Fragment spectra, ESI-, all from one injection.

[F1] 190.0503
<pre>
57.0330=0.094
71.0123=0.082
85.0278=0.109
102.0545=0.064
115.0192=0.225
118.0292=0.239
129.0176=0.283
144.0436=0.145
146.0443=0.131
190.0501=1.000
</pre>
Ion formula probably C10H8NO3-. Observed at 269 s. Collision energy 35.

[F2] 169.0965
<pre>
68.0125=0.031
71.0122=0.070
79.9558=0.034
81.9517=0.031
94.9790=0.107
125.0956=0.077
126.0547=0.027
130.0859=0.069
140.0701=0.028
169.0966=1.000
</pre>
Ion formula probably C8H13N2O2-. The call may need more than this one scan. Observed at 272 s. Collision energy 35.

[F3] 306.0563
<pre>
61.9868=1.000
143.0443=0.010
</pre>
Reads as inorganic or metal-containing ion. This scan alone may not settle the call. Observed at 272 s. Collision energy 35.

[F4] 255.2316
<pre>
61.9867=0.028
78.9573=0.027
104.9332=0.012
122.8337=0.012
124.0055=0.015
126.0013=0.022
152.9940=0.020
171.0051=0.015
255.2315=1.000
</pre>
Ion formula probably C16H31O2-. Observed at 279 s. Collision energy 35.

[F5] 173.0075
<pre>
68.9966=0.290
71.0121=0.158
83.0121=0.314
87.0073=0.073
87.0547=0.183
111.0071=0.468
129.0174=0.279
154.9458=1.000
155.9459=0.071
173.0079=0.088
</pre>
Ion formula probably C6H5O6-. Another ion of the same compound would help confirm this. Some main peaks are unassigned, so the spectrum may be mixed. Observed at 279 s. Collision energy 35.

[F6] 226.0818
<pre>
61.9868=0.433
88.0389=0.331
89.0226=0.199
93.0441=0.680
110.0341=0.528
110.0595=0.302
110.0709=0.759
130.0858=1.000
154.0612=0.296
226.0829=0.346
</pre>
Ion formula probably C9H12N3O4-. This scan alone may not settle the call. Observed at 282 s. Collision energy 35.

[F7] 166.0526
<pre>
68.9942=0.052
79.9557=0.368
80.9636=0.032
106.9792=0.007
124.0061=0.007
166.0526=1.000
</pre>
Reads as inorganic or metal-containing ion. This scan alone may not settle the call. Observed at 282 s. Collision energy 35.

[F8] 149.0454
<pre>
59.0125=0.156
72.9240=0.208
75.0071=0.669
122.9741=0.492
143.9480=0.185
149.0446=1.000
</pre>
Ion formula probably C5H9O5-. This scan alone may not settle the call. Some main peaks are unassigned, so the spectrum may be mixed. Observed at 285 s. Collision energy 35.

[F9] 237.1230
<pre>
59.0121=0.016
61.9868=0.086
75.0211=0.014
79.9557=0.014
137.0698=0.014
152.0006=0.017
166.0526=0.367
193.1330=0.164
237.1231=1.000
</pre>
Ion formula probably C12H17N2O3-. This scan alone may not settle the call. Observed at 285 s. Collision energy 35.

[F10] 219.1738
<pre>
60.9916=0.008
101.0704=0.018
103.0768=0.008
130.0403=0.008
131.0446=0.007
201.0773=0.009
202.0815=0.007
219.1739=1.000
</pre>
Ion formula probably C15H23O-. This scan alone may not settle the call. Observed at 288 s. Collision energy 35.

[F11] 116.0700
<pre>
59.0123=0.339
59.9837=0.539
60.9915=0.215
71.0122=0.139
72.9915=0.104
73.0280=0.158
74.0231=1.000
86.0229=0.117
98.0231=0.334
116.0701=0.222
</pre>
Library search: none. No formula scored well. Neutral losses: C3H6 to 74.0231, C2H7N to 71.0122. Observed at 291 s. Collision energy 35.

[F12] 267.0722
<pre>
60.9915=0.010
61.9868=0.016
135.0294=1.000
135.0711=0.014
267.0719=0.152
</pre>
Likely Inosine, O=c1nc[nH]c2c1ncn2C1OC(CO)C(O)C1O (C10H12N4O5, [M-H]-). Observed at 292 s. Collision energy 35.
Structure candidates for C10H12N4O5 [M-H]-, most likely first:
  Inosine, O=c1nc[nH]c2c1ncn2C1OC(CO)C(O)C1O (0.74)
  Allopurinol riboside, OCC1OC(n2ncc3c(O)ncnc32)C(O)C1O (0.06)
  something else (0.20)
Peak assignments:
  m/z 135.0294 C4H7O5-
  m/z 267.0719 precursor

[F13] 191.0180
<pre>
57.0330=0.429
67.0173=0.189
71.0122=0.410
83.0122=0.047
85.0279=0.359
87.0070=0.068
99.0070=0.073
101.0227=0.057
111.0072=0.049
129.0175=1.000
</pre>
Composition C6H7O7-; not identified further. Some main peaks are unassigned, so the spectrum may be mixed. Observed at 295 s. Collision energy 35.

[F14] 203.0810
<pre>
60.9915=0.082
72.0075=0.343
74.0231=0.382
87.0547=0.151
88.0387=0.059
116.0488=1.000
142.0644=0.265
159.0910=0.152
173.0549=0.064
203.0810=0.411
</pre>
Ion formula probably C11H11N2O2-. The call may need more than this one scan. Some main peaks are unassigned, so the spectrum may be mixed. Observed at 295 s. Collision energy 35.

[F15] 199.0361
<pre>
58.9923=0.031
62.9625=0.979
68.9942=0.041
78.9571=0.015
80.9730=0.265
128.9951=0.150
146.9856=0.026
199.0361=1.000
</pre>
Ion formula probably C5H12O6P-. Some main peaks are unassigned, so the spectrum may be mixed. Observed at 298 s. Collision energy 35.

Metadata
Species: Mus musculus
MS platform: Thermo Q Exactive Orbitrap
Preparation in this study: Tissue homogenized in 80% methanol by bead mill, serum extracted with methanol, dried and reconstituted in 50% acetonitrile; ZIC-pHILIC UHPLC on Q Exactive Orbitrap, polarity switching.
Material: fetal brain
Treatment: 13C-glucose infusion of dam for 3 hours
Health: diabetic pregnancy (hyperglycemic)
Genotype: Akita diabetic dam
Time: embryonic day 15
Dataset: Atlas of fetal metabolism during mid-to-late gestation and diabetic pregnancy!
